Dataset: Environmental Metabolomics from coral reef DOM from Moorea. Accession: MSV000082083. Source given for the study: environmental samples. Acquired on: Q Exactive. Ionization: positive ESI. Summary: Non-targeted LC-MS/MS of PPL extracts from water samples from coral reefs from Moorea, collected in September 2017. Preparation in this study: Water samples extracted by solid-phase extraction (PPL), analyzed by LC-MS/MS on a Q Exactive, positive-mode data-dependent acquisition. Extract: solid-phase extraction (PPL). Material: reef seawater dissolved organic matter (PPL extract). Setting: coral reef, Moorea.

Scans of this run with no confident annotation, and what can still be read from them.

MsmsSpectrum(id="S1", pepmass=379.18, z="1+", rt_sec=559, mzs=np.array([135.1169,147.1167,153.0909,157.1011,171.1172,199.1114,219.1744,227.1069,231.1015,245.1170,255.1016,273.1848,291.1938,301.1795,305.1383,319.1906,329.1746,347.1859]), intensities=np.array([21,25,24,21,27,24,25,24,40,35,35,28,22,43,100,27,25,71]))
Probably not a sample metabolite as such: calcium adduct ion, CaC16H34NO4Cl+. Confidence 0.51.

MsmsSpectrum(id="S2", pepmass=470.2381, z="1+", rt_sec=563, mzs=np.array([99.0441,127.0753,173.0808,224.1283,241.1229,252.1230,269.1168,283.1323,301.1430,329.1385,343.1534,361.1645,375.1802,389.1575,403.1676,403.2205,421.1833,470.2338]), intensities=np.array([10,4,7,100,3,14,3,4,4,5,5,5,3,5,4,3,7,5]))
Low-mass fragments fit 173.0808 C8H13O4+, 99.0441 C5H7O2+. No confident formula. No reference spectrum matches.

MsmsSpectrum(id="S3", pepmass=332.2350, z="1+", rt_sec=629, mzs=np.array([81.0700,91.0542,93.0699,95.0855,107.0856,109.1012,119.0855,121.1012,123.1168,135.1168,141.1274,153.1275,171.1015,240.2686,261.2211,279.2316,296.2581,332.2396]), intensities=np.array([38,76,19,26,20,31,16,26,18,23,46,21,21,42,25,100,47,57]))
Low-mass fragments fit 153.1275 C10H17O+, 141.1274 C9H17O+, 135.1168 C10H15+, 123.1168 C9H15+, 121.1012 C9H13+, 119.0855 C9H11+, 109.1012 C8H13+, 107.0856 C8H11+, 95.0855 C7H11+, 93.0699 C7H9+, 91.0542 C7H7+, 81.0700 C6H9+. Possible markers: 91.0542 (benzyl or tropylium). No confident formula. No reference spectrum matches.

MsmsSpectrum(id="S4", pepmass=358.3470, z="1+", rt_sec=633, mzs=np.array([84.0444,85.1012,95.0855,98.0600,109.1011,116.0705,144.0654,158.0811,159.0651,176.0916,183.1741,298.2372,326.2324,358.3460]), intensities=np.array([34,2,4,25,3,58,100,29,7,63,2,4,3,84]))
Low-mass fragments fit 158.0811 C7H12NO3+, 144.0654 C6H10NO3+, 116.0705 C5H10NO2+, 98.0600 C5H8NO+, 84.0444 C4H6NO+. Possible markers: 84.0444 (glutamate or glutamine fragment). No confident formula. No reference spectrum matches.

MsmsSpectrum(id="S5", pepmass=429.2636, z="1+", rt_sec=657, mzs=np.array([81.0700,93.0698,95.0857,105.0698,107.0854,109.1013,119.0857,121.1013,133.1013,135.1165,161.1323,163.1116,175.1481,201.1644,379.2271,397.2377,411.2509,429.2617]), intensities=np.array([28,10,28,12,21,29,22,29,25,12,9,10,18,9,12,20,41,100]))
Low-mass fragments fit 163.1116 C11H15O+, 161.1323 C12H17+, 135.1165 C10H15+, 133.1013 C10H13+, 121.1013 C9H13+, 119.0857 C9H11+, 109.1013 C8H13+, 107.0854 C8H11+, 105.0698 C8H9+, 95.0857 C7H11+, 93.0698 C7H9+, 81.0700 C6H9+. No confident formula. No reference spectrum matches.
